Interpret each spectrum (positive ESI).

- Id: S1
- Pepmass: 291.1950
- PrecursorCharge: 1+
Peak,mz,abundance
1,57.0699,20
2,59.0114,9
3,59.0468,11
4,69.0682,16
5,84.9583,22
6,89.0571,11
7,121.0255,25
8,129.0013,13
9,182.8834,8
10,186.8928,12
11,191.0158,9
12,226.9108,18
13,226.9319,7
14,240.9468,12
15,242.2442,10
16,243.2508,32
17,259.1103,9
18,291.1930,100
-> Best ion formula, uncertain: C16H28NaO3+. Another ion of the same compound would help confirm this. Retention time: 887 s.

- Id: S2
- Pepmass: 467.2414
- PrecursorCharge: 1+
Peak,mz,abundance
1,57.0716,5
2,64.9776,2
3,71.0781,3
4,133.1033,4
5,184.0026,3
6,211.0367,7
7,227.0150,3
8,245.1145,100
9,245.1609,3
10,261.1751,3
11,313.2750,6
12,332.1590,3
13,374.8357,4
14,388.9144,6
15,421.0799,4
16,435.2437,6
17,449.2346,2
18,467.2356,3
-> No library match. Formula candidates: C23H35N2O8+ (score 0.16, explains 71%). Retention time: 857 s.

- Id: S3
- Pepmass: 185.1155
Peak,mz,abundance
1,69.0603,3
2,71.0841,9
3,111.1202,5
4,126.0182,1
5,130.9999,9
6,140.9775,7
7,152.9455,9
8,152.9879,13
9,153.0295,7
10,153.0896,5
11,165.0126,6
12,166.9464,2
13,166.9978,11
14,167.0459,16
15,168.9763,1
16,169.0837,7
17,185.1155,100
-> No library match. Formula: undetermined. Losses from the precursor: CH4O to 153.0896. Retention time: 920 s.

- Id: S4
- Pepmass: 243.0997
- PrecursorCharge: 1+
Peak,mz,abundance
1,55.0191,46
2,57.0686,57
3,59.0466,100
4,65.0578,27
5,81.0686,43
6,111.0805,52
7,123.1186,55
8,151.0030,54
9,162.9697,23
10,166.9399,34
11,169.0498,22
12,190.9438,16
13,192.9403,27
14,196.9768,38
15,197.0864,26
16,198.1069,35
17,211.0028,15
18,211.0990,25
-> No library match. Formula: undetermined. Retention time: 909 s.

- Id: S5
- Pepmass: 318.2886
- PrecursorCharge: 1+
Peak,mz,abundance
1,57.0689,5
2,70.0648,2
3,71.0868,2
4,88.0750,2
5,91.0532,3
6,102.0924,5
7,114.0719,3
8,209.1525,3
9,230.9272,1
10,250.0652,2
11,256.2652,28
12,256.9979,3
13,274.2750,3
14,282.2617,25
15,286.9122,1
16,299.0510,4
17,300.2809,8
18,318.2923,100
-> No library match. Formula: undetermined. Losses from the precursor: H2O to 300.2809. Retention time: 826 s.

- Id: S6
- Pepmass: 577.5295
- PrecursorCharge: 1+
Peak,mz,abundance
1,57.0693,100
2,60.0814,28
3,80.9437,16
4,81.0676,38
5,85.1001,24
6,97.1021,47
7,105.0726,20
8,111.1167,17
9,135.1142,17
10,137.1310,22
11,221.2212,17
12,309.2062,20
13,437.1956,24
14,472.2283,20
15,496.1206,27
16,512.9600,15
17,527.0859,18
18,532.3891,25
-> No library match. Formula: undetermined. Retention time: 923 s.

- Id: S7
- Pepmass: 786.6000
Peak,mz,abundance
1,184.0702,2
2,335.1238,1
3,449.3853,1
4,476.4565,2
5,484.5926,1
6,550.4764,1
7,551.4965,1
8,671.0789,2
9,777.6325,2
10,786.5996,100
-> Best ion formula, uncertain: C44H85NO8P+. Retention time: 952 s.

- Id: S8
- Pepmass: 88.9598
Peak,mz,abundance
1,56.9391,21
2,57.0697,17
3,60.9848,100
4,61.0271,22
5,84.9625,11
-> Likely inorganic or metal-containing ion. Retention time: 786 s.

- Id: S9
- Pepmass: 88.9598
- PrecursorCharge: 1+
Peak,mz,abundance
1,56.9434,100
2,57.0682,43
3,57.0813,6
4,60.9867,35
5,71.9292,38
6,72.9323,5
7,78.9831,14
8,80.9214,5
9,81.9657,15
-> Likely inorganic or metal-containing ion. Retention time: 891 s.

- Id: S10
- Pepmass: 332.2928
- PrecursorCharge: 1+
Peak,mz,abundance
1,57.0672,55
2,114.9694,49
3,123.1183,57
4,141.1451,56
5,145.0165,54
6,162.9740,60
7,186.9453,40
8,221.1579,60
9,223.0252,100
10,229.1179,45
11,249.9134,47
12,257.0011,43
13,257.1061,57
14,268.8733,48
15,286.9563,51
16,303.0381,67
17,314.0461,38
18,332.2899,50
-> Best ion formula, uncertain: C20H39NNaO+. Another ion of the same compound would help confirm this. Much of the strong signal is not assigned to this ion. Retention time: 807 s.

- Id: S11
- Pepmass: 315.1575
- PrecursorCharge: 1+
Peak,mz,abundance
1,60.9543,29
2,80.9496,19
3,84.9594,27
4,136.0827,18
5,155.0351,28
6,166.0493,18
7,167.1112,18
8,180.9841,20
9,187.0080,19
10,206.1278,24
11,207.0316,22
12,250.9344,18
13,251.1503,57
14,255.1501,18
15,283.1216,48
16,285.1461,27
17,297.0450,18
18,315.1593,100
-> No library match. Formula: undetermined. Losses from the precursor: CH2O to 285.1461. Retention time: 874 s.

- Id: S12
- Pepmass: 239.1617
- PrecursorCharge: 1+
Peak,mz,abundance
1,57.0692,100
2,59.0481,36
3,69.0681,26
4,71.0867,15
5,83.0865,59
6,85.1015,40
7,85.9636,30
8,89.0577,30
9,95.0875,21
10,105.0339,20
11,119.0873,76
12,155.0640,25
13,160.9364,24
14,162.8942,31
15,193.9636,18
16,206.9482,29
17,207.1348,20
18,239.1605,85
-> Best ion formula, uncertain: C12H24NaO3+. This spectrum alone may not be enough to confirm it. Retention time: 919 s.

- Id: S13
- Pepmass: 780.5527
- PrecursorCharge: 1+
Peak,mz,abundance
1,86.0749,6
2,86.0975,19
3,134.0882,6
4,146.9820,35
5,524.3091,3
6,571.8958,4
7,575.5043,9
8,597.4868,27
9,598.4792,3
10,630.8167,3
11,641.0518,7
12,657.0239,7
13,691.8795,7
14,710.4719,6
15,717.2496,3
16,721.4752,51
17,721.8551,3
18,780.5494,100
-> Fragments: 721.4752 C39H71NaO8P+, 146.9820 C2H5NaO4P+, 86.0975 C5H12N+. Probably PC 34:2, C42H80NO8P, as [M+Na]+. Retention time: 873 s.

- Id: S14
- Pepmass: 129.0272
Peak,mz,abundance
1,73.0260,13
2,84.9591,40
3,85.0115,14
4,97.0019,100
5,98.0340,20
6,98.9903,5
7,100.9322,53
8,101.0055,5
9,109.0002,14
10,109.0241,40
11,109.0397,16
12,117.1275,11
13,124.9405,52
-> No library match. Formula: undetermined. Losses from the precursor: CH4O to 97.0019. Retention time: 926 s.

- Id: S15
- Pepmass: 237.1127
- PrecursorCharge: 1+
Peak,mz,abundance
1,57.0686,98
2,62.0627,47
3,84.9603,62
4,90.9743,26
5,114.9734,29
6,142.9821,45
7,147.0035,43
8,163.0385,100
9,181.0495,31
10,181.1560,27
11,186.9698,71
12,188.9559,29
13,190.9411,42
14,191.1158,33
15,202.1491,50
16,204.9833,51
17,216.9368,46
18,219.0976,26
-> Main product ions: 181.0495 C9H9O4+, 163.0385 C9H7O3+, 57.0686 C4H9+. Best ion formula, uncertain: C13H17O4+. Much of the strong signal is not assigned to this ion. Retention time: 796 s.

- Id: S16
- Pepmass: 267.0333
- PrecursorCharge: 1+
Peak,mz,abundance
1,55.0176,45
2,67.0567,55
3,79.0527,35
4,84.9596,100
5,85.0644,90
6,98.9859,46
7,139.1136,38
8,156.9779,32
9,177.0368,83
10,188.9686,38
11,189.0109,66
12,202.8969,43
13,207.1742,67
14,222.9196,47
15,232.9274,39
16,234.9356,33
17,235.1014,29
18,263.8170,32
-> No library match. Formula: undetermined. Retention time: 846 s.

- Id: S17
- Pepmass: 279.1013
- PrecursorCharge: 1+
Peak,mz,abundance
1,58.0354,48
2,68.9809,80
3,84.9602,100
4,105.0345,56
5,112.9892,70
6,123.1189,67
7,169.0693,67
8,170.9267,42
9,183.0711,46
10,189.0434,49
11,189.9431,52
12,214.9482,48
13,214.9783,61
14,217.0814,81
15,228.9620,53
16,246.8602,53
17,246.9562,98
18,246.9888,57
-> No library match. Formula: undetermined. Retention time: 848 s.

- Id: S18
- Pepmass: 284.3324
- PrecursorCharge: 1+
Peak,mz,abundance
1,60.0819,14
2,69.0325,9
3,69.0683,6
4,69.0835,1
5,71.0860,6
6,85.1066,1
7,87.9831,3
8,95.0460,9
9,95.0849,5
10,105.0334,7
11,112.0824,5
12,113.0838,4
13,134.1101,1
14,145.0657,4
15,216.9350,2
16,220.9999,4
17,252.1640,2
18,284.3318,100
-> Fragments: 71.0860 C5H11+, 69.0683 C5H9+, 60.0819 C3H10N+. Best ion formula, uncertain: C19H42N+. Retention time: 947 s.

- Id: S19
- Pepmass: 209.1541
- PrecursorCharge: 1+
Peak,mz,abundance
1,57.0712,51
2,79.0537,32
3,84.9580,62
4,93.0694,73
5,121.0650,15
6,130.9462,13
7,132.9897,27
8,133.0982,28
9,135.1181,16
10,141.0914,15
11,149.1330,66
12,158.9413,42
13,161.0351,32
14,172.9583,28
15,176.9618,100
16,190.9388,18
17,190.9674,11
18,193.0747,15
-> Main product ions: 149.1330 C11H17+, 93.0694 C7H9+, 57.0712 C4H9+. Best ion formula, uncertain: C13H21O2+. Much of the strong signal is not assigned to this ion. Retention time: 845 s.

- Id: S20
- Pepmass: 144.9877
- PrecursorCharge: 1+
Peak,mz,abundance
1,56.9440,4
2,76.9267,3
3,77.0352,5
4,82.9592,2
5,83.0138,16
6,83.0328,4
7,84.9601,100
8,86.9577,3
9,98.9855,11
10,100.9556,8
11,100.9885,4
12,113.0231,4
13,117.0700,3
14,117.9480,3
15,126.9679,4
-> Likely inorganic or metal-containing ion. Retention time: 790 s.

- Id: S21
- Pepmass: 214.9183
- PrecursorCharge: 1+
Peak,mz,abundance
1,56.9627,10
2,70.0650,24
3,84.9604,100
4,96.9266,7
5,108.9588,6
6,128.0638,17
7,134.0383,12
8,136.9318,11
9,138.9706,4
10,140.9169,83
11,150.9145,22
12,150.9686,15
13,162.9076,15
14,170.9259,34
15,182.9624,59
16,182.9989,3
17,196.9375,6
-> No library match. Formula: undetermined. Losses from the precursor: C2H2O3 to 140.9169. Retention time: 818 s.

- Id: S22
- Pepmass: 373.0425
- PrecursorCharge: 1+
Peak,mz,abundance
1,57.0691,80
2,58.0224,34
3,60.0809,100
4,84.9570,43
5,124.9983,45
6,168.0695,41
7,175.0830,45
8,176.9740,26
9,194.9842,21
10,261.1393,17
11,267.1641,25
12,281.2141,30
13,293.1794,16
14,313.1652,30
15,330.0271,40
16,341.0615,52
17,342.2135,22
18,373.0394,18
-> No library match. Formula candidates: C11H15N2NaO9P+ (score 0.56, explains 57%). If right, neutral C11H15N2O9P, [M+Na]+. Assuming C11H15N2NaO9P+: main product ions: 60.0809 C3H10N+, 57.0691 C4H9+. Retention time: 937 s.

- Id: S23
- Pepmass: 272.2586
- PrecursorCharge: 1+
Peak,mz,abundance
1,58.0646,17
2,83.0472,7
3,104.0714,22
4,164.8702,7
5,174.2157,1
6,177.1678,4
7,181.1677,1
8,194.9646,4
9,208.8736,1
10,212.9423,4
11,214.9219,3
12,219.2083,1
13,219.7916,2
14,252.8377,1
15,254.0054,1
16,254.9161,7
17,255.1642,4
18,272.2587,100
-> Fragments: 104.0714 C4H10NO2+, 58.0646 C3H8N+. Composition C16H34NO2+; not identified further. Retention time: 901 s.

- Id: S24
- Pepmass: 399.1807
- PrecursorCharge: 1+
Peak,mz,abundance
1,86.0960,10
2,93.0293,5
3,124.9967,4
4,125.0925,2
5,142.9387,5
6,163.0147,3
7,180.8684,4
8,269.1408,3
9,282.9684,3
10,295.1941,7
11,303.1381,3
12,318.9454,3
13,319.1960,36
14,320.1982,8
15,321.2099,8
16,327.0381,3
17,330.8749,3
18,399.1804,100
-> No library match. Formula: undetermined. Retention time: 879 s.

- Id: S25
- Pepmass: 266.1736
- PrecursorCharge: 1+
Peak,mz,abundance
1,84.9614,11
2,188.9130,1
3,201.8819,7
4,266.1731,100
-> Best ion formula, uncertain: C13H25NNaO3+. Another ion of the same compound would help confirm this. Retention time: 792 s.

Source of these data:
Acquired on: 6545 Q-TOF LC/MS
Run type: blank
Project: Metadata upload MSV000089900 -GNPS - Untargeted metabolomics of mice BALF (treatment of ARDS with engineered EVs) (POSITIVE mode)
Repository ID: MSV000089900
